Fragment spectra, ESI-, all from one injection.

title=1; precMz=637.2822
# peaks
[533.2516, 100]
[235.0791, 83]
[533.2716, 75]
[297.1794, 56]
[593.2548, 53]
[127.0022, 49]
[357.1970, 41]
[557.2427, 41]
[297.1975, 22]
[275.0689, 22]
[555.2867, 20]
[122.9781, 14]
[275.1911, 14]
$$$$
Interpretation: Ranked ion formulas (unconfirmed): C36H47O6P2- (100% of fragment height). tR 1.5 min. Energy setting: 30.

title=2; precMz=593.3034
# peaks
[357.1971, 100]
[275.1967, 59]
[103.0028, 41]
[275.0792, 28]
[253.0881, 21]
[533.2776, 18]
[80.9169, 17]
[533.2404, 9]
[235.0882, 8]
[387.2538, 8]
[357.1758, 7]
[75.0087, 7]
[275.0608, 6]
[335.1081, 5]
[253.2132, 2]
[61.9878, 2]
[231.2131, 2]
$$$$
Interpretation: Low-mass fragments fit 103.0028 C3H3O4-, 75.0087 C2H3O3-. tR 1.6 min. Energy setting: 30.

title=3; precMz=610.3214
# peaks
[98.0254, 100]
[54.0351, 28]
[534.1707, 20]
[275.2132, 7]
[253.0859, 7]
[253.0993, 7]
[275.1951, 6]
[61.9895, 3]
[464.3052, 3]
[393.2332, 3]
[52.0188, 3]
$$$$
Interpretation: Low-mass fragments fit 98.0254 C4H4NO2-, 54.0351 C3H4N-. tR 1.6 min. Energy setting: 30.

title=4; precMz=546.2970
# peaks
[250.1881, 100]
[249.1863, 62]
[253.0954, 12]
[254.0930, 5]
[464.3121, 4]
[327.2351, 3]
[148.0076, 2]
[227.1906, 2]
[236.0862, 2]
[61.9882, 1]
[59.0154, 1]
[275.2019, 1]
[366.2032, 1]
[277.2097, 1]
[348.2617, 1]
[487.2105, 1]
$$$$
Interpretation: Ranked ion formulas (unconfirmed): C30H45NO6P- (100% of fragment height). The spectrum may be mixed. tR 1.6 min. Energy setting: 30.

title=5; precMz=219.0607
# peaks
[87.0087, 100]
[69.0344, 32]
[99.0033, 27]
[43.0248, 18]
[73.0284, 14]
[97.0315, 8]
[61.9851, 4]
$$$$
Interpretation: Low-mass fragments fit 87.0087 C3H3O3-, 73.0284 C3H5O2-. Ranked ion formulas (unconfirmed): C7H11N2O6- (57% of fragment height). tR 1.6 min. Energy setting: 30.

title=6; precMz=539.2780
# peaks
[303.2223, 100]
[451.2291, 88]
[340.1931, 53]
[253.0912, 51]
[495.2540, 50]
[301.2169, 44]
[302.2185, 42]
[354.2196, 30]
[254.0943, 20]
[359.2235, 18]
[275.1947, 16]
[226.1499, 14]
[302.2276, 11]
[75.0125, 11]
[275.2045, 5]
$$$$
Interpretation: Ranked ion formulas (unconfirmed): C27H43N2O7S- (100% of fragment height). The spectrum may be mixed. tR 1.6 min. Energy setting: 30.

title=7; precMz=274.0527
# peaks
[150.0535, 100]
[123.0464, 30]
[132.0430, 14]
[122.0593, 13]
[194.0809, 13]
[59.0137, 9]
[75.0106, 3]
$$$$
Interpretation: Low-mass fragments fit 59.0137 C2H3O2-. Ranked ion formulas (unconfirmed): C10H12NO8- (100% of fragment height). The spectrum may be mixed. tR 1.6 min. Energy setting: 30.

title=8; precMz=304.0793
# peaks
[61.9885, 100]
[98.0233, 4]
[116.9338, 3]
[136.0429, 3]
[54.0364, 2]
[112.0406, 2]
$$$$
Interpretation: Ranked ion formulas (unconfirmed): C8H19NO9P- (90% of fragment height). tR 1.6 min. Energy setting: 30.

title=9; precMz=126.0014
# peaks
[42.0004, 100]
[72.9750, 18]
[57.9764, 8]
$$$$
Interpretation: Best ion formula, uncertain: C5H4NOS-. Some main peaks are unassigned, so the spectrum may be mixed. The spectrum may be mixed. tR 1.7 min. Energy setting: 30.

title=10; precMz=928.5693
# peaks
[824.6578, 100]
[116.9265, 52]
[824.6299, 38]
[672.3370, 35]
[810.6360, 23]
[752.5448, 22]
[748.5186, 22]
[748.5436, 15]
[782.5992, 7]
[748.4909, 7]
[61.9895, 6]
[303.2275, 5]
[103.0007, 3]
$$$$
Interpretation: Best ion formula, uncertain: C50H88ClNO10P-. This ion alone may not settle the call. tR 1.7 min. Energy setting: 30.

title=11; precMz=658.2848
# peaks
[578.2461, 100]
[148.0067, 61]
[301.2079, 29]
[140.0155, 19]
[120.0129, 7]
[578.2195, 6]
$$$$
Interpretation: Ranked ion formulas (unconfirmed): C27H49NO15P- (100% of fragment height). The spectrum may be mixed. tR 1.7 min. Energy setting: 30.

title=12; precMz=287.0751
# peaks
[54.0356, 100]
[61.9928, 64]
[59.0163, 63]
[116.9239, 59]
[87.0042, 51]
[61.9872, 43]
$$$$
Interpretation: Composition C12H15O8-; not identified further. A better scan would help confirm this. Some main peaks are unassigned, so the spectrum may be mixed. The spectrum may be mixed. tR 1.8 min. Energy setting: 30.

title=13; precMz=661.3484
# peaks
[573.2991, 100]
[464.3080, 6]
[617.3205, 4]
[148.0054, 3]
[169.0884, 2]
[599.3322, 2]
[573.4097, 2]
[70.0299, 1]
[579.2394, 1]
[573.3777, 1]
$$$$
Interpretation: Ranked ion formulas (unconfirmed): C38H49N2O8- (86% of fragment height). tR 1.8 min. Energy setting: 30.

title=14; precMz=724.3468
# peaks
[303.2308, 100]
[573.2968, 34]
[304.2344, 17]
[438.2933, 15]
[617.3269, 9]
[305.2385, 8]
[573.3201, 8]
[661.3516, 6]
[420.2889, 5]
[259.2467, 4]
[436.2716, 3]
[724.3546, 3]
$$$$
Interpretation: Ranked ion formulas (unconfirmed): C31H54N3O16- (95% of fragment height). The spectrum may be mixed. tR 1.8 min. Energy setting: 30.

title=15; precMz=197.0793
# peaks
[59.0138, 100] "C2H3O2-"
[150.0155, 27]
[79.9573, 20]
[95.0485, 6] "C6H7O-"
[43.0230, 6]
$$$$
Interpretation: Best ion formula, uncertain: C10H13O4-. A better scan would help confirm this. Estimated probability 0.83. tR 1.9 min. Energy setting: 30.

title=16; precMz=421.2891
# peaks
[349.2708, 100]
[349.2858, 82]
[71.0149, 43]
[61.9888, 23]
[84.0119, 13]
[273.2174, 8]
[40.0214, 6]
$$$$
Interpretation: Low-mass fragments fit 71.0149 C3H3O2-. Ranked ion formulas (unconfirmed): C20H41N2O7- (84% of fragment height). The spectrum may be mixed. tR 1.9 min. Energy setting: 30.

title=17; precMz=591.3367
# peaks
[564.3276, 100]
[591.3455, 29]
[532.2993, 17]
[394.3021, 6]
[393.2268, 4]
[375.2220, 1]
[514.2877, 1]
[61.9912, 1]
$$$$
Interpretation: Mass differences fit HCN to 564.3276. Ranked ion formulas (unconfirmed): C30H47N4O8- (95% of fragment height). tR 1.9 min. Energy setting: 30.

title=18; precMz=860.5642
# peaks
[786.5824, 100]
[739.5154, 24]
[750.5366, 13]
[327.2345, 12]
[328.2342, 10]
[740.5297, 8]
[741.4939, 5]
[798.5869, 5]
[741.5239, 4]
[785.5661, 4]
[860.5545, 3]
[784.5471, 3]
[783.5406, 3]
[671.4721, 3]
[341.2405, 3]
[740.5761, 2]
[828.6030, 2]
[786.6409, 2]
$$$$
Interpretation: Best ion formula, uncertain: C45H83NO12P-. This ion alone may not settle the call. tR 1.9 min. Energy setting: 30.

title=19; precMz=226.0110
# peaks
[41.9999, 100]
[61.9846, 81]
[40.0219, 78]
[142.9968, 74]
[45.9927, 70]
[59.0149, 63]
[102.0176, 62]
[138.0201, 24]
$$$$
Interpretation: Low-mass fragments fit 142.9968 C5H3O5-, 102.0176 C3H4NO3-, 59.0149 C2H3O2-. tR 2.0 min. Energy setting: 30.

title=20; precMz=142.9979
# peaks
[59.0140, 100] "C2H3O2-"
[43.0198, 83] "C2H3O-"
[69.0361, 48]
[95.0144, 36]
[41.0045, 35] "C2HO-"
[45.0009, 32]
[71.0173, 31]
[79.0208, 27]
[51.0259, 15]
[55.0210, 14]
[57.0356, 12]
[41.0106, 8]
[83.0178, 6]
[68.9986, 3]
$$$$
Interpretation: Best ion formula, uncertain: C5H3O5-. Estimated probability 0.87. The spectrum may be mixed. tR 2.0 min. Energy setting: 30.

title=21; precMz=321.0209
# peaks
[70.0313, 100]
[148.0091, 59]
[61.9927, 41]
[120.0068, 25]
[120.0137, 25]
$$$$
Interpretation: Low-mass fragments fit 70.0313 C3H4NO-. Ranked ion formulas (unconfirmed): C10H13N2O6S2- (100% of fragment height); C13H10ClN4O2S- (100% of fragment height). The spectrum may be mixed. tR 2.1 min. Energy setting: 30.

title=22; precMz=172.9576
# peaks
[79.9583, 100]
[136.9353, 67] "C2HO3S2-"
[76.9705, 9] "CHO2S-"
[80.9634, 9]
[136.9450, 8]
[157.9971, 7]
[80.9703, 5]
[158.9931, 5]
[154.9512, 5]
[59.0166, 4]
[80.9576, 4]
[41.0069, 3]
[114.9987, 3]
[41.0020, 2]
[157.9875, 2]
$$$$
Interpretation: Best ion formula, uncertain: C2H5O5S2-. Estimated probability 0.61. The spectrum may be mixed. tR 2.1 min. Energy setting: 30.
Candidates for C2H6O5S2 [M-H]-, with the chance of each: Methanesulfonic anhydride, CS(=O)(=O)OS(C)(=O)=O: 13%; hydroxy(hydroxymethylsulfanylsulfonyloxy)methane, O=S(=O)(OCO)SCO: 5%; methylsulfonylmethanesulfonic acid, CS(=O)(=O)CS(=O)(=O)O: 3%; something else: 79%

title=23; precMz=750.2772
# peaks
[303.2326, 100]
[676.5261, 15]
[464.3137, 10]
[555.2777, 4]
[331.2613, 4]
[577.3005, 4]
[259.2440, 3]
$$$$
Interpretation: Ranked ion formulas (unconfirmed): C32H48NO19- (84% of fragment height); C39H44NO14- (84% of fragment height). The spectrum may be mixed. tR 2.1 min. Energy setting: 30.

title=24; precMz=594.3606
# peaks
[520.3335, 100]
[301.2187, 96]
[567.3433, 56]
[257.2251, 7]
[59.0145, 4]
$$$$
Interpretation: Ranked ion formulas (unconfirmed): C32H52NO9- (100% of fragment height); C39H48NO4- (100% of fragment height). tR 2.1 min. Energy setting: 30.

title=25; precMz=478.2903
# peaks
[478.2923, 100] "C23H45NO7P- (precursor)"
[162.0241, 19]
[375.2307, 17] "C19H36O5P-"
[281.2429, 12]
[78.9571, 6] "O3P-"
$$$$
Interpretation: Ion C23H45NO7P-, likely [M-H]- of C23H46NO7P; structure open. Estimated probability 0.71. tR 2.1 min. Energy setting: 30.

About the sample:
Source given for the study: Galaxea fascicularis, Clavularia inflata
Acquired on: ABI Sciex 6600 TripleTOF
Preparation in this study: Frozen holobiont ground, extracted with methanol/acetonitrile/water (2:2:1), dried, reconstituted in acetonitrile/water; HILIC (BEH Amide) LC-MS/MS on TripleTOF 6600, IDA, positive and negative modes.
This injection: time: 72 h; method: HILIC, negative mode; treatment: heat stress (33 °C); material: whole coral holobiont; chromatography: HILIC; ACQUITY UPLC BEH Amide (100 x 2.1mm,1.7um)
Study: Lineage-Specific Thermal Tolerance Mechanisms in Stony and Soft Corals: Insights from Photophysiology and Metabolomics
